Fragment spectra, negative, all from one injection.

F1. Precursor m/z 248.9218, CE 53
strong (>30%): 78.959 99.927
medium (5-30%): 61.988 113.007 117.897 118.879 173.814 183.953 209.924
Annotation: Likely inorganic or metal-containing ion. Retention 787 s.

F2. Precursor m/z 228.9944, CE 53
strong (>30%): 68.996 [CF3-]
medium (5-30%): 112.987 182.990 [C3HF6O2- loss of CH2O2]
Annotation: Ion formula probably C4H3F6O4-. Retention 787 s.

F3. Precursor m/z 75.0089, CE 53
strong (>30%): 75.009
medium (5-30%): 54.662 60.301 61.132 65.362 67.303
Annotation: The ion is C2H3O3-. This scan alone may not settle the call. Retention 794 s.

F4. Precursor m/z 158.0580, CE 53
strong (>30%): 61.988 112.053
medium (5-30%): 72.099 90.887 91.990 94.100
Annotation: Ion formula probably C3H13NO4P-. Retention 787 s.

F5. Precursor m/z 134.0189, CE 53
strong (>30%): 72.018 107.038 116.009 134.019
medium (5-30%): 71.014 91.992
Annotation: Ion formula probably C5HN4O-. The selected precursor is its M+1 isotope peak. Retention 797 s.

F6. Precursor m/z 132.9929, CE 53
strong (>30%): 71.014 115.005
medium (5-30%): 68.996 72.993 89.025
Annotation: Low-mass fragments fit 71.014 C3H3O2-. No confident formula. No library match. The spectrum may be mixed. Retention 788 s.

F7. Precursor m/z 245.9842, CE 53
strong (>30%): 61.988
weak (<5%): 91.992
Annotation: Tentative formulas, best first: C4H9NO7PS- (48% of fragment height). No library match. Retention 803 s.

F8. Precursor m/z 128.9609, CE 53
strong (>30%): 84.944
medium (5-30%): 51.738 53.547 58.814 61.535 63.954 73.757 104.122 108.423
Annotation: Likely inorganic or metal-containing ion. This scan alone may not settle the call. The spectrum may be mixed. Retention 801 s.

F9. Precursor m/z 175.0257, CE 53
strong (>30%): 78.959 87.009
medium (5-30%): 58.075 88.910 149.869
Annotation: Likely inorganic or metal-containing ion. Retention 791 s.

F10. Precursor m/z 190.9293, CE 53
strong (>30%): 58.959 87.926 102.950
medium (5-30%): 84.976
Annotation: Likely inorganic or metal-containing ion. Retention 797 s.

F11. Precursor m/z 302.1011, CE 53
strong (>30%): 78.959 [O3P-]
medium (5-30%): 168.044 [C4H11NO4P-] 243.083
Annotation: Ion C9H21NO8P-, likely [M+CH3COO]- of C7H18NO6P; structure open. This ion alone may not settle the call. Retention 803 s.

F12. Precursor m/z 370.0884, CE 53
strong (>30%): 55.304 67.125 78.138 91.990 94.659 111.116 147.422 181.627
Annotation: The ion is C10H22NNaO10P-. This ion alone may not settle the call. Some main peaks are unassigned, so the spectrum may be mixed. Retention 804 s.

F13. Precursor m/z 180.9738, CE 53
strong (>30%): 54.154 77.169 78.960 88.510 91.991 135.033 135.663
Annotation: Likely inorganic or metal-containing ion. This scan alone may not settle the call. Retention 794 s.

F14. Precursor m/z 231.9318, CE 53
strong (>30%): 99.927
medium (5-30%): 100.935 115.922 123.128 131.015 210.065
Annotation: Likely inorganic or metal-containing ion. Retention 796 s.

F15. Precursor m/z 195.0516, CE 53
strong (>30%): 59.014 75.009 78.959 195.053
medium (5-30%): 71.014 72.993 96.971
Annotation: Low-mass fragments fit 75.009 C2H3O3-, 72.993 C2HO3-, 71.014 C3H3O2-, 59.014 C2H3O2-. No confident formula. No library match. Retention 793 s.

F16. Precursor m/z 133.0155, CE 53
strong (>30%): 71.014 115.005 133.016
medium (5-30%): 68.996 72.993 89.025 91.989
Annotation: Ion formula probably C5HN4O-. This scan alone may not settle the call. Retention 806 s.

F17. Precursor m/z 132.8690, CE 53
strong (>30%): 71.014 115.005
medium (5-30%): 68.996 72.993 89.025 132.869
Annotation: No confident formula. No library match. The spectrum may be mixed. Retention 794 s.

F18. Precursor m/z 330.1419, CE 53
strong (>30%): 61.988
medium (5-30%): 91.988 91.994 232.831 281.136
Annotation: No confident formula. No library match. Retention 797 s.

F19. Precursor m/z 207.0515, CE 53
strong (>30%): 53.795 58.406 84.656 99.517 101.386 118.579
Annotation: The ion is C7H11O7-. This scan alone may not settle the call. Some main peaks are unassigned, so the spectrum may be mixed. Retention 794 s.

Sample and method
MS platform: Thermo Q Exactive Orbitrap
Study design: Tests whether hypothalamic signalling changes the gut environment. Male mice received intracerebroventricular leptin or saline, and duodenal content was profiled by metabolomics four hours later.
Run type: pooled QC
Sample metadata: material: Duodenum; sample source: Quality Control; chromatography: HILIC; Merck SeQuant ZIC-HILIC (150 x 2.1 mm, 5 µm)
Data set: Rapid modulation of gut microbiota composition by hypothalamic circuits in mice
